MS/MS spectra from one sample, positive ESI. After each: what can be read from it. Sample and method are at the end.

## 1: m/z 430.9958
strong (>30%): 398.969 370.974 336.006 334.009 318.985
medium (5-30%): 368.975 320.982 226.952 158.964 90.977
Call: Reads as inorganic or metal-containing ion. It comes off at 4.6 min.

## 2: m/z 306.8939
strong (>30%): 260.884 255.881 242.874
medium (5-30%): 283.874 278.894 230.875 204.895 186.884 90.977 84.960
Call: Reads as inorganic or metal-containing ion. It comes off at 13.7 min.

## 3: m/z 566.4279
strong (>30%): 566.427 [C30H56N5O5+ (precursor)] 548.418 [C30H54N5O4+ (loss of H2O)] 114.091 [C6H12NO+]
medium (5-30%): 453.343 [C24H45N4O4+] 435.333 [C24H43N4O3+] 322.249 [C18H32N3O2+] 228.159 [C12H22NO3+] 226.191 [C12H24N3O+] 209.165 [C12H21N2O+] 96.081 [C6H10N+]
Call: Tentatively O=C1CCCCCNC(=O)CCCCCNC(=O)CCCCCNC(=O)CCCCCNC(=O)CCCCCN1 (C30H55N5O5, [M+H]+). It comes off at 2.7 min.
Ranked candidates for C30H55N5O5 [M+H]+: O=C1CCCCCNC(=O)CCCCCNC(=O)CCCCCNC(=O)CCCCCNC(=O)CCCCCN1: 0.58; not listed: 0.42

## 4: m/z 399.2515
strong (>30%): 332.012 299.162 [C12H28O6P+] 199.073 [C6H16O5P+] 101.096 [C6H13O+]
medium (5-30%): 399.251 [C18H40O7P+ (precursor)] 366.980 316.987 143.010 [C2H8O5P+] 98.984 [H4O4P+] 83.086 [C6H11+]
Call: [M+H]+ of C18H39O7P, probably Tri(butoxyethyl)phosphate, CCCCOCCOP(=O)(OCCOCCCC)OCCOCCCC. It comes off at 5.2 min.
Ranked candidates for C18H39O7P [M+H]+: Tri(butoxyethyl)phosphate, CCCCOCCOP(=O)(OCCOCCCC)OCCOCCCC: 0.87; not listed: 0.13

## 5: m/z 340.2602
strong (>30%): 340.260 [C18H34N3O3+ (precursor)] 322.249 [C18H32N3O2+ (loss of H2O)] 209.165 [C12H21N2O+]
medium (5-30%): 227.176 [C12H23N2O2+] 226.192 [C12H24N3O+] 114.091 [C6H12NO+] 113.107 [C6H13N2+] 96.081 [C6H10N+]
weak (<5%): 229.736 228.160
Call: [M+H]+ of C18H33N3O3, probably O=C1CCCCCNC(=O)CCCCCNC(=O)CCCCCN1. It comes off at 2.3 min.
Ranked candidates for C18H33N3O3 [M+H]+: O=C1CCCCCNC(=O)CCCCCNC(=O)CCCCCN1: 0.75; not listed: 0.25

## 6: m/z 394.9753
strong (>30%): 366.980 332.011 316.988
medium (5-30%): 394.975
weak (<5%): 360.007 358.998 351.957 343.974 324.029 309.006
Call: Tentative formulas, best first: C14H13Cl2O7S+, score 0.09. Mass differences fit CO to 366.980. It comes off at 4.5 min.

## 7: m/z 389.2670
strong (>30%): 389.266 [C20H33N6O2+ (precursor)] 222.160 [C12H20N3O+]
medium (5-30%): 182.128 [C9H16N3O+] 168.113 [C8H14N3O+] 111.092 [C6H11N2+]
weak (<5%): 292.214 264.183 [C13H22N5O+] 208.145 [C11H18N3O+] 180.113 [C9H14N3O+] 151.087
Call: Tentative composition C20H33N6O2+. It comes off at 3.4 min.

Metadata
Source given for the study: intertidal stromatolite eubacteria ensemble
Mass spectrometer: Q Exactive
Preparation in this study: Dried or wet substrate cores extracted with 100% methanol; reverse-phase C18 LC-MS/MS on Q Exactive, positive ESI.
Time: day 2
Method: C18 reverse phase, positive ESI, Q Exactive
Setting: Middle of pool
Material: stromatolite substrate core
Core depth: 4-5cm
Extract: methanol (100%)
Title: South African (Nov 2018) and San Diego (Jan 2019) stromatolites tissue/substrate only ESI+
